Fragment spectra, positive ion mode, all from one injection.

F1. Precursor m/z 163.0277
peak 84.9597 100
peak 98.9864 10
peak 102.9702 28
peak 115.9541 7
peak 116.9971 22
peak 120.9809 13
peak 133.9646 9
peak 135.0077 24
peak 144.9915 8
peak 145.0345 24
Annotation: Reads as inorganic or metal-containing ion. tR 1.3 min.

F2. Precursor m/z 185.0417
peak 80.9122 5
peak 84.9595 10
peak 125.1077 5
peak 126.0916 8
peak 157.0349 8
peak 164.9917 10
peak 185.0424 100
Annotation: Tentative composition C6H10NaO5+. Another ion of the same compound would help confirm this. tR 1.3 min.

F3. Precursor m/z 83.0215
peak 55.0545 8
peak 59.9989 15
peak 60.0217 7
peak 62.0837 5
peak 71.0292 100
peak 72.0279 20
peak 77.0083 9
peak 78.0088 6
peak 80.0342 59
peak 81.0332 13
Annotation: Tentative composition CH4N2NaO+. Much of the strong signal is not assigned to this ion. tR 1.4 min.

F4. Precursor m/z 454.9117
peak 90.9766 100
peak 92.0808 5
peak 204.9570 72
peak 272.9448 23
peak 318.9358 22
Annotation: Reads as inorganic or metal-containing ion. tR 1.4 min.

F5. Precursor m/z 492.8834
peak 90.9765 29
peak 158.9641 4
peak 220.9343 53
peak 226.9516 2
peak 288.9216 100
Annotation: Reads as inorganic or metal-containing ion. tR 1.4 min.

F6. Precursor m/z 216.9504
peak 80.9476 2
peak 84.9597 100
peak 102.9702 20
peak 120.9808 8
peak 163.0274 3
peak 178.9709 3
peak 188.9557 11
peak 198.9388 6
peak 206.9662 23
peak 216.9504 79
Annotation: Reads as inorganic or metal-containing ion. tR 1.4 min.

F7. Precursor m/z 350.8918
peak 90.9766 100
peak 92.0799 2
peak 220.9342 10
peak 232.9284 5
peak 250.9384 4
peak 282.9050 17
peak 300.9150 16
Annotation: Reads as inorganic or metal-containing ion. tR 1.4 min.

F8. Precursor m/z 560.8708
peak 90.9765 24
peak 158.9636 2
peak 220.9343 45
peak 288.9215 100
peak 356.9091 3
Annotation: Reads as inorganic or metal-containing ion. tR 1.4 min.

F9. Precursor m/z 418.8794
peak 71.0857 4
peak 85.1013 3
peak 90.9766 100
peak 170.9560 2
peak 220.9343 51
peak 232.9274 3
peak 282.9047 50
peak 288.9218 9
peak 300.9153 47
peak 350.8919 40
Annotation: Reads as inorganic or metal-containing ion. tR 1.4 min.

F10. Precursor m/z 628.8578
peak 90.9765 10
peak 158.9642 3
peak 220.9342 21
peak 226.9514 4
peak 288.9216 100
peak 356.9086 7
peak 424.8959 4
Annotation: Reads as inorganic or metal-containing ion. tR 1.4 min.

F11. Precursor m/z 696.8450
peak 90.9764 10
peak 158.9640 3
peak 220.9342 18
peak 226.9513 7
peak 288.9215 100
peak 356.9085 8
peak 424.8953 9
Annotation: Reads as inorganic or metal-containing ion. tR 1.4 min.

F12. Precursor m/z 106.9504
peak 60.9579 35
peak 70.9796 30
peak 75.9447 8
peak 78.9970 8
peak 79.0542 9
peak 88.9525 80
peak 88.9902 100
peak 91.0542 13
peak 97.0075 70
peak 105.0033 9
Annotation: No formula scored well. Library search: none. tR 1.4 min.

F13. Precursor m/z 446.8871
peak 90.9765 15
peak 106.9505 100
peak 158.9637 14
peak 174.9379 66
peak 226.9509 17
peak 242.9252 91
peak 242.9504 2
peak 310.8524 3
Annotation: Reads as inorganic or metal-containing ion. tR 1.4 min.

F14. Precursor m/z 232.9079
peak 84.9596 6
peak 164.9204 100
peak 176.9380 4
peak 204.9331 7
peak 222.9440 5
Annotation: Reads as inorganic or metal-containing ion. tR 1.4 min.

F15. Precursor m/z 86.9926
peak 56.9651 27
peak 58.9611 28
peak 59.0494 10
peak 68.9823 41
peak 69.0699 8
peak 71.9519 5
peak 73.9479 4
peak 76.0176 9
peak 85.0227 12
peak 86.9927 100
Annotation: Reads as inorganic or metal-containing ion. tR 1.4 min.

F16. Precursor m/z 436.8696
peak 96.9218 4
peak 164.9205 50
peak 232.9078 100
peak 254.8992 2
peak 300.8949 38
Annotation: Reads as inorganic or metal-containing ion. tR 1.4 min.

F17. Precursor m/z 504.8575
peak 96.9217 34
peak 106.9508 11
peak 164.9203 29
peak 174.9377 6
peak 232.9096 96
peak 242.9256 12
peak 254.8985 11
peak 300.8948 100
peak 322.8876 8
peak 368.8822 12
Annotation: Reads as inorganic or metal-containing ion. tR 1.4 min.

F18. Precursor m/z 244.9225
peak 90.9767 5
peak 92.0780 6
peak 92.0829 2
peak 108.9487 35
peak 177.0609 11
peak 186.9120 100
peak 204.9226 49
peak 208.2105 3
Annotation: Reads as inorganic or metal-containing ion. tR 1.4 min.

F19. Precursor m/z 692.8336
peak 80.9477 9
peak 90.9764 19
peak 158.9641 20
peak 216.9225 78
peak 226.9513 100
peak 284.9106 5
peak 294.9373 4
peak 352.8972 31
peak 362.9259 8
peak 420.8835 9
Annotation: Reads as inorganic or metal-containing ion. tR 1.4 min.

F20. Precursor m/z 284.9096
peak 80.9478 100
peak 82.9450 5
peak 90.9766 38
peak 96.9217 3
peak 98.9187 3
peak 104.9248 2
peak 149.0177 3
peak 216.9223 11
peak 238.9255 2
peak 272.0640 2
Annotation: Reads as inorganic or metal-containing ion. tR 1.4 min.

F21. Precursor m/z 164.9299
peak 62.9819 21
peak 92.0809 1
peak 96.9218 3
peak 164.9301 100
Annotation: Reads as inorganic or metal-containing ion. tR 1.4 min.

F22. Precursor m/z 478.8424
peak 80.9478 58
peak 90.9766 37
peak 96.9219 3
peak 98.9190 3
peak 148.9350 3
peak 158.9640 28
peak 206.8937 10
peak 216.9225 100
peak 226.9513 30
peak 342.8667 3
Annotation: Reads as inorganic or metal-containing ion. tR 1.4 min.

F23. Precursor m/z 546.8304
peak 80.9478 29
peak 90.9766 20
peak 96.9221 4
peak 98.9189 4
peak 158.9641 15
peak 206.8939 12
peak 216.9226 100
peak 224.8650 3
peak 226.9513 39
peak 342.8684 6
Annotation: Reads as inorganic or metal-containing ion. tR 1.4 min.

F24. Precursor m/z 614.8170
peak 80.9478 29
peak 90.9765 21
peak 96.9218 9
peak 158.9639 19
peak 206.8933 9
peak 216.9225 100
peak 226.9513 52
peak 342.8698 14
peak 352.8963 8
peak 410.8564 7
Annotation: Reads as inorganic or metal-containing ion. tR 1.4 min.

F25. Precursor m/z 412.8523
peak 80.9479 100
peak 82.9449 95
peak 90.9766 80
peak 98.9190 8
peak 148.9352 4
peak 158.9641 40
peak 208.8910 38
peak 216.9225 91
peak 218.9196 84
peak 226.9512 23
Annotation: Reads as inorganic or metal-containing ion. tR 1.4 min.

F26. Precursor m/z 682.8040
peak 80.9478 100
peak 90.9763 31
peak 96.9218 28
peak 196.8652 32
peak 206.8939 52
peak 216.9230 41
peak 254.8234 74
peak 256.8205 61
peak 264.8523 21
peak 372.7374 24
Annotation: Reads as inorganic or metal-containing ion. tR 1.4 min.

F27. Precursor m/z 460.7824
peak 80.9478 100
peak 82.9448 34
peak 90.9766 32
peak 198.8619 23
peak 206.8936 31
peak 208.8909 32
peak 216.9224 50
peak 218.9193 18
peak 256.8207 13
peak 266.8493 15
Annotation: Reads as inorganic or metal-containing ion. tR 1.4 min.

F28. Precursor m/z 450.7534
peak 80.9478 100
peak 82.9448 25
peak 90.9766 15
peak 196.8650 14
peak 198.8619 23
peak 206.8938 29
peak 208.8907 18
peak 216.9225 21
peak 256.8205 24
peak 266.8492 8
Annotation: Reads as inorganic or metal-containing ion. tR 1.5 min.

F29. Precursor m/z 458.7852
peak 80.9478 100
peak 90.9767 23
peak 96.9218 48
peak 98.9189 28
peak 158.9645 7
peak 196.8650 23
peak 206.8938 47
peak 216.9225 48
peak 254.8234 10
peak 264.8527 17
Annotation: Reads as inorganic or metal-containing ion. tR 1.5 min.

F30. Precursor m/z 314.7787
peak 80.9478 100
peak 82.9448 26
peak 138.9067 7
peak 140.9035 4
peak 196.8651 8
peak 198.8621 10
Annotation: Reads as inorganic or metal-containing ion. tR 1.5 min.

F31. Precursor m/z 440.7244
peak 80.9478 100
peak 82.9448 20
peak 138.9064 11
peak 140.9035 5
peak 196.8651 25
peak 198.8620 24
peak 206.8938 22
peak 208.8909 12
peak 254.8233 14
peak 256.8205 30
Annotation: Reads as inorganic or metal-containing ion. tR 1.5 min.

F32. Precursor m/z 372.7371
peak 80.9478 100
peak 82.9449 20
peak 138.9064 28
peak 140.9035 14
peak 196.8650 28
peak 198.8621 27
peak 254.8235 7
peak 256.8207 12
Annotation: Reads as inorganic or metal-containing ion. tR 1.5 min.

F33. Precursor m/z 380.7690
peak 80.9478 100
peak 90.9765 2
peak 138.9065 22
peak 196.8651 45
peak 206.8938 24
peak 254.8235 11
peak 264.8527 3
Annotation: Reads as inorganic or metal-containing ion. tR 1.5 min.

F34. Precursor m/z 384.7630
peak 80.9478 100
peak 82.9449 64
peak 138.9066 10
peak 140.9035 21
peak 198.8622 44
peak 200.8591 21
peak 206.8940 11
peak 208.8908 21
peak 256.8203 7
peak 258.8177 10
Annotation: Reads as inorganic or metal-containing ion. tR 1.5 min.

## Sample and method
Organism or sample type: Homo sapiens
Material: serum (reference material SRM 971)
Method: LC-MS/MS positive, data-dependent MS2 setting IE1
Dataset: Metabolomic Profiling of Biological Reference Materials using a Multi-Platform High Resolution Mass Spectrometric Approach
